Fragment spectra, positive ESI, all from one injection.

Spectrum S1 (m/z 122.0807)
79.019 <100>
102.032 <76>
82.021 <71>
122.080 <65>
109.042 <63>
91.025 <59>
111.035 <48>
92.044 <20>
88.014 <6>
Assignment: Ion formula probably C4H12NO3+. Some main peaks are unassigned, so the spectrum may be mixed. RT 1.8 min.

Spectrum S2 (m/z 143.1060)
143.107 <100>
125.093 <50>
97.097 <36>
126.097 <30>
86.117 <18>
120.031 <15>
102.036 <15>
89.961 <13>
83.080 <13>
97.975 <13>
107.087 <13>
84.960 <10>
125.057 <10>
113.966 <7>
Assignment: Likely formula C8H14O2 ([M+H]+, ion C8H15O2+). RT 1.8 min.

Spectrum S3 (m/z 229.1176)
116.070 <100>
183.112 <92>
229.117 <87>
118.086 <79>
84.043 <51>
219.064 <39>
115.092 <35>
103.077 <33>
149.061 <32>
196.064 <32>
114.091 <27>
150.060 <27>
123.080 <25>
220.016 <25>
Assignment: Likely formula C10H16N2O4 ([M+H]+, ion C10H17N2O4+). RT 1.8 min.

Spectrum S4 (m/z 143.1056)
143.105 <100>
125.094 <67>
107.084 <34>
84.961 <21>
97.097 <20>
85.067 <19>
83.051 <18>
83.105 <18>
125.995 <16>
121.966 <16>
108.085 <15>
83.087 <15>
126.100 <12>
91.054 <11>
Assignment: Likely formula C8H14O2 ([M+H]+, ion C8H15O2+). RT 1.9 min.

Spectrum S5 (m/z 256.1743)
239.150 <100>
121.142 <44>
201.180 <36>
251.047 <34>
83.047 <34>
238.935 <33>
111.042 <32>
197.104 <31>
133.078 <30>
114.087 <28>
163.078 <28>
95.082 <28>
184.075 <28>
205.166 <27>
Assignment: Composition C10H26NO6+; not identified further. A better scan would help confirm this. Some main peaks are unassigned, so the spectrum may be mixed. RT 1.9 min.

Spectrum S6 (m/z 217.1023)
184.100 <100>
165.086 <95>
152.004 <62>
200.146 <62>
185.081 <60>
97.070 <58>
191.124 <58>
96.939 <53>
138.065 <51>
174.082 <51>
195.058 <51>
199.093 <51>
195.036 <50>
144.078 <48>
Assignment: Unassigned. RT 2.0 min.

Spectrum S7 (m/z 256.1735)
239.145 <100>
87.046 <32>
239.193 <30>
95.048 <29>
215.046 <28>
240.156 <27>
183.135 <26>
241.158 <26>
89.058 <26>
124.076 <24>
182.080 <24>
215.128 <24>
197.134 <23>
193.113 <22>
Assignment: Ion formula probably C10H26NO6+. A better scan would help confirm this. Some main peaks are unassigned, so the spectrum may be mixed. RT 2.0 min.

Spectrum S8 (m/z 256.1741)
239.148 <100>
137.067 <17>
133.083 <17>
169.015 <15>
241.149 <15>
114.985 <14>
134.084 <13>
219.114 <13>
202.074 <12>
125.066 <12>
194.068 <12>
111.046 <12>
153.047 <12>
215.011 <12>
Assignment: Composition C10H26NO6+; not identified further. A better scan would help confirm this. Some main peaks are unassigned, so the spectrum may be mixed. RT 2.0 min.

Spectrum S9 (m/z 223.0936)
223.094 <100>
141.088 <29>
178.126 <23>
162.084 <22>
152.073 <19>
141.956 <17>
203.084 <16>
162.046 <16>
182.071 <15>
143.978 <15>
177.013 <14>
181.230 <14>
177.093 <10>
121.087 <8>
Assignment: Ion formula probably C10H16NaO4+. RT 2.0 min.

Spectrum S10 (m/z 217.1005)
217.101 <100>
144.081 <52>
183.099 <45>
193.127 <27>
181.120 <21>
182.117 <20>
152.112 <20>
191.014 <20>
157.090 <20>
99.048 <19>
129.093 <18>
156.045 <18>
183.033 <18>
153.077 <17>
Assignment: Unknown. RT 2.1 min.

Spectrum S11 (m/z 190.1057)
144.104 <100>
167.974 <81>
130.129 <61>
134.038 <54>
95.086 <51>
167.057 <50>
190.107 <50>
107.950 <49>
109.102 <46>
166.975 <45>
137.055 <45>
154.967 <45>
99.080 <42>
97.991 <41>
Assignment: Composition C8H16NO4+; not identified further. A better scan would help confirm this. Some main peaks are unassigned, so the spectrum may be mixed. RT 2.1 min.

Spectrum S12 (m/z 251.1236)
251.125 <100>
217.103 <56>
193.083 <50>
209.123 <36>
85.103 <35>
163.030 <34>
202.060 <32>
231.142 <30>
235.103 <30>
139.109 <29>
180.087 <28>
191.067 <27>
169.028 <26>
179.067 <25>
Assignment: Ion formula probably C12H20NaO4+. Another ion of the same compound would help confirm this. Some main peaks are unassigned, so the spectrum may be mixed. RT 2.1 min.

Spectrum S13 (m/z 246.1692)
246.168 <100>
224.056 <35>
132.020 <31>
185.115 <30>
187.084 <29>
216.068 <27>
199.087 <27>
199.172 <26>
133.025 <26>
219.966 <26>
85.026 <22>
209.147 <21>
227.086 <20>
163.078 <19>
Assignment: Ion formula probably C12H24NO4+. Some main peaks are unassigned, so the spectrum may be mixed. RT 2.1 min.

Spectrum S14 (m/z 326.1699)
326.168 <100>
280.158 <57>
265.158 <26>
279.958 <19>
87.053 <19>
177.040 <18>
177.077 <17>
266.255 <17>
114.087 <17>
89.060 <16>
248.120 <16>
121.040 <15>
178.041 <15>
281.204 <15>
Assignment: Small ions: 89.060 C4H9O2+. RT 2.1 min.

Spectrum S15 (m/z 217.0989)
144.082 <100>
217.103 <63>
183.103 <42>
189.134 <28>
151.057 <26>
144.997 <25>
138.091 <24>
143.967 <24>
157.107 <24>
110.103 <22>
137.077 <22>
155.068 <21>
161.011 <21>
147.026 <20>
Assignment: Small ions: 157.107 C6H13N4O+. RT 2.1 min.

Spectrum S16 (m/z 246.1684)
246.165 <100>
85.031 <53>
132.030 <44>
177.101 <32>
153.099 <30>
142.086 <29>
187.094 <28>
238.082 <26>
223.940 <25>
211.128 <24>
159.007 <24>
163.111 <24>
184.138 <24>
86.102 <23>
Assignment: Losses from the precursor: C3H9N to 187.094. Small ions: 142.086 C7H12NO2+. RT 2.1 min.

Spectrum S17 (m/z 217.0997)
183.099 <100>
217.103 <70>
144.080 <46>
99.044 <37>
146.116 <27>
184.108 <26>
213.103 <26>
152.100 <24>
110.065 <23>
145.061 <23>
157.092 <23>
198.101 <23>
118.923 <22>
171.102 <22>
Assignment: Small ions: 99.044 C5H7O2+. RT 2.1 min.

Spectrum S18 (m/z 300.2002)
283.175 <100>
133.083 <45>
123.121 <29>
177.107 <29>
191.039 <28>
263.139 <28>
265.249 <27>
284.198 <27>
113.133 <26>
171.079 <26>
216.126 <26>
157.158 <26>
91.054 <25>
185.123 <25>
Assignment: Composition C12H30NO7+; not identified further. A better scan would help confirm this. Some main peaks are unassigned, so the spectrum may be mixed. RT 2.1 min.

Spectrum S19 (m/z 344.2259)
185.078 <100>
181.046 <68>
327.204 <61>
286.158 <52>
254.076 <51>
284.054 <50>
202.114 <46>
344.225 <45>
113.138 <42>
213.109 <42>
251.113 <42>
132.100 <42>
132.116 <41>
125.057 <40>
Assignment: Ion formula probably C14H34NO8+. A better scan would help confirm this. Some main peaks are unassigned, so the spectrum may be mixed. RT 2.1 min.

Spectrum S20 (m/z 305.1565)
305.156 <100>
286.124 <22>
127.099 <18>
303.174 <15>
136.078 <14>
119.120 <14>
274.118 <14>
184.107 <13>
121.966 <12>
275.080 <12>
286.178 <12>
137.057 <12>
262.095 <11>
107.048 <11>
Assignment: Ion formula probably C12H26NaO7+. Another ion of the same compound would help confirm this. Some main peaks are unassigned, so the spectrum may be mixed. RT 2.2 min.

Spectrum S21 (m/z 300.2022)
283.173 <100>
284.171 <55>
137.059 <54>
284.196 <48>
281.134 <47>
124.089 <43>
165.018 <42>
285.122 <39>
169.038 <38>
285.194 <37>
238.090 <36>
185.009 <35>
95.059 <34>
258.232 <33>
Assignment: Ion formula probably C12H30NO7+. A better scan would help confirm this. Some main peaks are unassigned, so the spectrum may be mixed. RT 2.2 min.

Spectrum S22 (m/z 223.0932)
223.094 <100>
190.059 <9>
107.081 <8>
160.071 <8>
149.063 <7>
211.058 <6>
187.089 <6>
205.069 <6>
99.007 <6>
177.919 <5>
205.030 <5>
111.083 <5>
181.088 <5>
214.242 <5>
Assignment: Ion formula probably C10H16NaO4+. RT 2.2 min.

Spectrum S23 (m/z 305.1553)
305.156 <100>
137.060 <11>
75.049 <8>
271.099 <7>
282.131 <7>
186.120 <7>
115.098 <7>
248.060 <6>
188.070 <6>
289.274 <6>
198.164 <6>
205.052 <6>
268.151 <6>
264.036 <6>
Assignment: Ion formula probably C12H26NaO7+. Another ion of the same compound would help confirm this. RT 2.2 min.

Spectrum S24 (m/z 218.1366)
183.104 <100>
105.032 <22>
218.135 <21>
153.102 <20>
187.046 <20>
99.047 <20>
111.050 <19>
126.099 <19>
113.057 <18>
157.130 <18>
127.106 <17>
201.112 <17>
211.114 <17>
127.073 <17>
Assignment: Ion formula probably C10H20NO4+. A better scan would help confirm this. Some main peaks are unassigned, so the spectrum may be mixed. RT 2.2 min.

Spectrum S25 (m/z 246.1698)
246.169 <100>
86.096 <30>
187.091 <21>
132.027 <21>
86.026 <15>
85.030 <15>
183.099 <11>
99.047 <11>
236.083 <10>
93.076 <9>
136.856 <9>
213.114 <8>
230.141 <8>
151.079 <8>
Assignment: Ion formula probably C12H24NO4+. A better scan would help confirm this. RT 2.2 min.

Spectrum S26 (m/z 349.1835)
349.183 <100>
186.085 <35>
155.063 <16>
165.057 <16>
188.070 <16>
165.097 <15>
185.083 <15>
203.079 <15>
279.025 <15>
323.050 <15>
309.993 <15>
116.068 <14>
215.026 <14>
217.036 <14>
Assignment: Ion formula probably C14H30NaO8+. Another ion of the same compound would help confirm this. Some main peaks are unassigned, so the spectrum may be mixed. RT 2.2 min.

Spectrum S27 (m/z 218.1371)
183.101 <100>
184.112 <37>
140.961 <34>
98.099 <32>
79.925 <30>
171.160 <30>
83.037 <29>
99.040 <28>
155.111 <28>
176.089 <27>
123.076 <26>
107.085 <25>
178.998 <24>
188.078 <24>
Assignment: Ion formula probably C10H20NO4+. Some main peaks are unassigned, so the spectrum may be mixed. RT 2.2 min.

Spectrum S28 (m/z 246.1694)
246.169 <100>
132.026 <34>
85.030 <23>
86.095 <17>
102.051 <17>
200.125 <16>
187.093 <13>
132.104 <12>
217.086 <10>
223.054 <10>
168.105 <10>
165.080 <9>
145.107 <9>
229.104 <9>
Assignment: Ion formula probably C12H24NO4+. RT 2.2 min.

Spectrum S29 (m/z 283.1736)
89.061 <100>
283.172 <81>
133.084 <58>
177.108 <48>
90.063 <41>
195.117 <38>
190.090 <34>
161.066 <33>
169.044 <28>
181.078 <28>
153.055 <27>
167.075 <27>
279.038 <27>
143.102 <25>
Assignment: Unknown. RT 2.2 min.

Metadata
Organism or sample type: Homo sapiens
Acquired on: maXis
Preparation in this study: Moist swabs (50% ethanol) extracted in ethanol-water 1:1; reverse phase C18 LC, positive electrospray on a maXis Impact HD QTOF; amitriptyline as internal standard.
Material: skin swab, thumb
Method: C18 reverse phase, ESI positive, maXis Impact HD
Extract: ethanol-water (1:1)
Clinical group: healthy
Project: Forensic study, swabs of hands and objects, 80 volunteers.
Tags: Forensic, Objects, Human habitat, Hands, Skin, Swab
MassIVE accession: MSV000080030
